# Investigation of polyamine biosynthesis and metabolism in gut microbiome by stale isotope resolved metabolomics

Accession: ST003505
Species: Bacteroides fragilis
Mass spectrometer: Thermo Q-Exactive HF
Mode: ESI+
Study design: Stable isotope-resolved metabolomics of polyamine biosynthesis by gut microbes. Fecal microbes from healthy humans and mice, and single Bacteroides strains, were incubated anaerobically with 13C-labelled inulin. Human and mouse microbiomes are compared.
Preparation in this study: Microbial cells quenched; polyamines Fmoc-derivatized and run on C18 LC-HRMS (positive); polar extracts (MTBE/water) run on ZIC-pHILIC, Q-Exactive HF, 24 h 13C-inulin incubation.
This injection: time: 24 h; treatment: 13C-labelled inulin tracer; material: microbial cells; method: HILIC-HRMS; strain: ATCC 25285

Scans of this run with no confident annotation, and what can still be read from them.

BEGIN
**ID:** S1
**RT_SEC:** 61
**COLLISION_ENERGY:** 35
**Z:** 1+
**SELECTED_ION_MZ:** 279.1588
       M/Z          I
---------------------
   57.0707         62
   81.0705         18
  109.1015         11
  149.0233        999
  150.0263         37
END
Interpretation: Ion C16H23O4+, likely [M+H]+ of C16H22O4; structure open. Likely class: Benzene and substituted derivatives. Estimated probability 1.00.
Ranked candidates for C16H22O4 [M+H]+: Dibutyl phthalate, CCCCOC(=O)c1ccccc1C(=O)OCCCC (0.30) | Diisobutyl phthalate, CC(C)COC(=O)c1ccccc1C(=O)OCC(C)C (0.08) | other (0.62)

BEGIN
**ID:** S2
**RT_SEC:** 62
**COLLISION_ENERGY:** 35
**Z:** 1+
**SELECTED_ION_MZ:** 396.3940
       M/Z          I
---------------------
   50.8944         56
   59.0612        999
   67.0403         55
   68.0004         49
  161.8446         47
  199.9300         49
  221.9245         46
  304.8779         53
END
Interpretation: Tentative composition C24H50N3O+. This ion alone may not settle the call. Estimated probability 0.80.

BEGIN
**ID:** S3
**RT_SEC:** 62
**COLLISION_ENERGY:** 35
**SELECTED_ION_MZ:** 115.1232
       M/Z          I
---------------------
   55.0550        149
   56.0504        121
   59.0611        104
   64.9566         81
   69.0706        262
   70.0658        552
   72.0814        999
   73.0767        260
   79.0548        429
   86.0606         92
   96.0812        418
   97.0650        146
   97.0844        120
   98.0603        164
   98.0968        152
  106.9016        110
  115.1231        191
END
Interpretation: Losses from the precursor: C2H7N to 70.0658. Ion C6H15N2+, likely [M+H]+ of C6H14N2; structure open. Estimated probability 0.85. The spectrum may be mixed.

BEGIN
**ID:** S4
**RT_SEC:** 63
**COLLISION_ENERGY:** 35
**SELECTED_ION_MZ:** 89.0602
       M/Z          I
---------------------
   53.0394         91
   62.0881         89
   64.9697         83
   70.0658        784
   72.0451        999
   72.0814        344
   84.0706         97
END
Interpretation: No annotation. The spectrum may be mixed.

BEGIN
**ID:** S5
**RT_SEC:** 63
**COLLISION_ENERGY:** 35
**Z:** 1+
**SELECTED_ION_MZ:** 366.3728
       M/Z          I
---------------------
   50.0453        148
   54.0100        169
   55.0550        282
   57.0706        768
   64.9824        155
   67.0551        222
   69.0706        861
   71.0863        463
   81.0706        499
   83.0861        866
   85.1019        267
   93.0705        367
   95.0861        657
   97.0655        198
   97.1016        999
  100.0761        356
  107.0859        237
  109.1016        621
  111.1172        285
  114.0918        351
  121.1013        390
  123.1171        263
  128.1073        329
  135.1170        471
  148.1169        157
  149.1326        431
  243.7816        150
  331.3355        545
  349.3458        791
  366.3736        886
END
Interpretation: Ion C24H48NO+, likely [M+H]+ of C24H47NO; structure open. Likely class: Fatty Acyls. Estimated probability 0.93.

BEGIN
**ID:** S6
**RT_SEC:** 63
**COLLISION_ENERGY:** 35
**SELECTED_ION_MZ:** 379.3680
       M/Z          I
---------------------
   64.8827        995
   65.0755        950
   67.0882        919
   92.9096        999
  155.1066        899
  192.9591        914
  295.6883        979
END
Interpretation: The ion is C24H47N2O+. This ion alone may not settle the call. Some main peaks are unassigned, so the spectrum may be mixed.

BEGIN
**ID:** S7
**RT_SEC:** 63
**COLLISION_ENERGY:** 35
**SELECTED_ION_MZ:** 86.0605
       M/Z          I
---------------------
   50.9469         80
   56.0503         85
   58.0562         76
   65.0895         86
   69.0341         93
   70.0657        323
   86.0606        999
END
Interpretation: Losses from the precursor: NH3 to 69.0341, CH2O to 56.0503. Fragments with one fitting formula: 70.0657 C4H8N+, 69.0341 C4H5O+. Commonly read as 70.0657 (proline immonium), though other structures fit.

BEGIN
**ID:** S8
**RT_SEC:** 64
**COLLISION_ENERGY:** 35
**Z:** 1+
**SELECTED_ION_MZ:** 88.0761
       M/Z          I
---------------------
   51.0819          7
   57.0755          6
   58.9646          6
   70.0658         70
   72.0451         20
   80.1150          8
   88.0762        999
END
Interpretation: Losses from the precursor: H2O to 70.0658. Fragments with one fitting formula: 72.0451 C3H6NO+, 70.0658 C4H8N+. Commonly read as 70.0658 (proline immonium), though other structures fit.

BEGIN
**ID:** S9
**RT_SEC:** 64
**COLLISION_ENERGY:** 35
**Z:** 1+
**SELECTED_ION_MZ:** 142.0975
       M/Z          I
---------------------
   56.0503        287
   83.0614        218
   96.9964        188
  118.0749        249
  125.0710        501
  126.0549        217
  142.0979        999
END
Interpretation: Losses from the precursor: NH3 to 125.0710. Tentative composition C6H12N3O+. Estimated probability 0.89. The spectrum may be mixed.
Ranked candidates for C6H11N3O [M+H]+: 4-[(2R)-2-aminopropyl]-1,3-dihydroimidazol-2-one, CC(N)Cc1c[nH]c(=O)[nH]1 (0.12) | 3-methoxy-5-methyl-1,2-dihydropyrazin-2-amine, COC1=NC(C)=CNC1N (0.05) | 5-(3-aminopropyl)-1,2-dihydropyrazol-3-one, NCCCc1cc(=O)[nH][nH]1 (0.04) | other (0.79)

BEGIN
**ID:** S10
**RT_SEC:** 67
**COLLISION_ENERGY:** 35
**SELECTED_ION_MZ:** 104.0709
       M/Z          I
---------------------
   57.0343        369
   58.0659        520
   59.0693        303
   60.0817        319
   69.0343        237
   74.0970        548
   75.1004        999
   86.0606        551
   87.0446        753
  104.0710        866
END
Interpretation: Losses from the precursor: NH3 to 87.0446, H2O to 86.0606, CO2 to 60.0817, CH2O2 to 58.0659. Ion C4H10NO2+, likely [M+H]+ of C4H9NO2; structure open. Estimated probability 0.98.
Ranked candidates for C4H9NO2 [M+H]+: 3-aminoisobutanoic acid, CC(CN)C(=O)O (0.38) | gamma-Aminobutyric acid, NCCCC(=O)O (0.08) | other (0.54)

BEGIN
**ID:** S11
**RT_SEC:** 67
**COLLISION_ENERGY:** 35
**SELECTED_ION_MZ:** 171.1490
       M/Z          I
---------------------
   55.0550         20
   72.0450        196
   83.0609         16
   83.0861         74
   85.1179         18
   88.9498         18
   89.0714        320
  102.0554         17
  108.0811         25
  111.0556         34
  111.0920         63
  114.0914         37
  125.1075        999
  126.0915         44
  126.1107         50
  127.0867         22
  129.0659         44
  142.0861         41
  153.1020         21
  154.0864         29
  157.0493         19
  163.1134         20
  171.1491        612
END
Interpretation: Losses from the precursor: C2H6O to 125.1075. Ion C9H19N2O+, likely [M+H]+ of C9H18N2O; structure open. Estimated probability 0.81. The spectrum may be mixed.

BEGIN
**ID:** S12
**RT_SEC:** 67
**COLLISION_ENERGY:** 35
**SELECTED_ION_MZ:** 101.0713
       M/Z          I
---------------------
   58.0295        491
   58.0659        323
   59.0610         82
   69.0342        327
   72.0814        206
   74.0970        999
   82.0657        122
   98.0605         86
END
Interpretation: Losses from the precursor: HNCO to 58.0659. Tentative composition C4H9N2O+. The spectrum may be mixed.

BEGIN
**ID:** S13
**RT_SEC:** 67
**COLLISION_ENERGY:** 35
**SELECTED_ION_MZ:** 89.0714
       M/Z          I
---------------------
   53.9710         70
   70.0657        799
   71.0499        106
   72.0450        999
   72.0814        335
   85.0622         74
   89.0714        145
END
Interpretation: Losses from the precursor: NH3 to 72.0450. Ion C3H9N2O+, likely [M+H]+ of C3H8N2O; structure open. The spectrum may be mixed.

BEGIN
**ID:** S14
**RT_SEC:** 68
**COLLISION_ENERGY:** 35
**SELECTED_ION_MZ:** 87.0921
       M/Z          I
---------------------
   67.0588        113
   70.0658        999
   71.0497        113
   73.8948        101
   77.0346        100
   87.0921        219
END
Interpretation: Losses from the precursor: NH3 to 70.0658. Tentative composition C4H11N2+. Estimated probability 0.79. The spectrum may be mixed.
Ranked candidates for C4H10N2 [M+H]+: 3-iminobutan-2-amine, CC(=N)C(C)N (0.14) | 2-methylcyclopropane-1,1-diamine, CC1CC1(N)N (0.05) | but-3-ene-2,2-diamine, C=CC(C)(N)N (0.05) | other (0.76)

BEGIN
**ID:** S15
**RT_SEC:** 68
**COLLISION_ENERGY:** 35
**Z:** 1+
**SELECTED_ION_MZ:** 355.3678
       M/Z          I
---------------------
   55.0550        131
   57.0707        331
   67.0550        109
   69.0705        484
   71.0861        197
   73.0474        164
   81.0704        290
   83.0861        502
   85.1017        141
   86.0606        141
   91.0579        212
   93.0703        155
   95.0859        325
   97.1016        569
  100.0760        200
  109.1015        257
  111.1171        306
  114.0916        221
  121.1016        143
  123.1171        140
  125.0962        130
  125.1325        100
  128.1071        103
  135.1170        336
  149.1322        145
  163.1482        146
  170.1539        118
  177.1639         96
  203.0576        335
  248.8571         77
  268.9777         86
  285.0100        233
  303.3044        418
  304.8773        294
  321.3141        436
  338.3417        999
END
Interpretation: Losses from the precursor: NH3 to 338.3417. Ion C22H47N2O+, likely [M+NH4]+ of C22H43NO; structure open. Estimated probability 0.81.
